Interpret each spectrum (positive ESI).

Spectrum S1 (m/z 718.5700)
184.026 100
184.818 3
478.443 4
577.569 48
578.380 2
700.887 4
Ion formula probably C40H81NO7P+. A better scan would help confirm this. Some main peaks are unassigned, so the spectrum may be mixed. RT 3807 s.

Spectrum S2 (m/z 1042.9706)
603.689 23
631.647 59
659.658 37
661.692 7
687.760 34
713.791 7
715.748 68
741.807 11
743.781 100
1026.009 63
Ion formula probably C67H128NO6+. RT 4460 s.

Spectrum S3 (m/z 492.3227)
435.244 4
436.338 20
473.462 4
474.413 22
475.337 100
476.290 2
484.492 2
Ion formula probably C28H47NO4P+. Another ion of the same compound would help confirm this. Some main peaks are unassigned, so the spectrum may be mixed. RT 3991 s.

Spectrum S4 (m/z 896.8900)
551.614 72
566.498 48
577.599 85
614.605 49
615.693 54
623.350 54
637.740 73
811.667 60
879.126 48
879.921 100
Ion formula probably C57H116NO5+. What was isolated is the M+2 isotope of that ion. RT 4595 s.

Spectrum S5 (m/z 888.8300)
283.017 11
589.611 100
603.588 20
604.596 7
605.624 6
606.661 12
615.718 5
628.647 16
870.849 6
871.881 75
Ion formula probably C57H110NO5+. A better scan would help confirm this. RT 4244 s.

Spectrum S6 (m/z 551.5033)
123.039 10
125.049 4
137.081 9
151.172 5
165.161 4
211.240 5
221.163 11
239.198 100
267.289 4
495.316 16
Ion formula C35H67O4+; adduct and structure open. A better scan would help confirm this. RT 4272 s.

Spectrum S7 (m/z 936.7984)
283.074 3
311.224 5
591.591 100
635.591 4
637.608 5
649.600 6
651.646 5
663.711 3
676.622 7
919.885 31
Ion formula probably C60H106NO6+. RT 4066 s.
Assigned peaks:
  676.622 = C43H82NO4+
  651.646 = C46H83O+

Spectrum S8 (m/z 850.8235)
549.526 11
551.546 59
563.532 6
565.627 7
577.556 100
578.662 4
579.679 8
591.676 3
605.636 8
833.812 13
Ion formula probably C54H108NO5+. RT 4315 s.
Assigned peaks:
  578.662 = C40H84N+
  577.556 = C38H73O3+
  565.627 = C39H81O+
  549.526 = C36H69O3+

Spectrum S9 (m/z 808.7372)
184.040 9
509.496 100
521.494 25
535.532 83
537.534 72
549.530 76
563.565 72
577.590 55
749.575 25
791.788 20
Ion formula probably C50H98NO6+. RT 3989 s.

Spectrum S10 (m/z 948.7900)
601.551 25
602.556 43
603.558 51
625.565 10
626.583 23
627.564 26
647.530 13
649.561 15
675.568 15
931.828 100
Ion formula probably C61H104NO6+. What was isolated is the M+2 isotope of that ion. RT 3940 s.

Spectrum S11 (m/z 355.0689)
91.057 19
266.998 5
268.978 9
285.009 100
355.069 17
Likely siloxane background ion. RT 4023 s.

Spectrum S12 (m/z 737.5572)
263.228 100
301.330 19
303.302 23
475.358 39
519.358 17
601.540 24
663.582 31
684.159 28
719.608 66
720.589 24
Ion formula probably C42H78N2O6P+. A better scan would help confirm this. RT 4183 s.

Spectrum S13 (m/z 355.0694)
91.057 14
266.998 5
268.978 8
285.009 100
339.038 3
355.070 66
Likely siloxane background ion. RT 3889 s.

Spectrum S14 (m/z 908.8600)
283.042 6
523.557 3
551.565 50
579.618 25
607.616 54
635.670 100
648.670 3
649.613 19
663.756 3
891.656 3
Ion formula probably C57H114NO6+. A better scan would help confirm this. RT 4449 s.
Assigned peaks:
  649.613 = C42H81O4+
  635.670 = C43H87O2+

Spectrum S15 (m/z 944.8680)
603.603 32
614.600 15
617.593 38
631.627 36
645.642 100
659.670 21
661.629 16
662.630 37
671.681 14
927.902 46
Ion formula probably C60H114NO6+. A better scan would help confirm this. RT 4242 s.

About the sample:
Organism or sample type: Homo sapiens
MS platform: LTQ Orbitrap Velos
Preparation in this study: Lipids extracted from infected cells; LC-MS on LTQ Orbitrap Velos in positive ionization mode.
This injection: dose: MOI 5; method: lipidomics, positive ionization, LTQ Orbitrap Velos; treatment: icSARS-CoV infection; strain: 2B4; material: cells; time: 36 h post-infection
Title: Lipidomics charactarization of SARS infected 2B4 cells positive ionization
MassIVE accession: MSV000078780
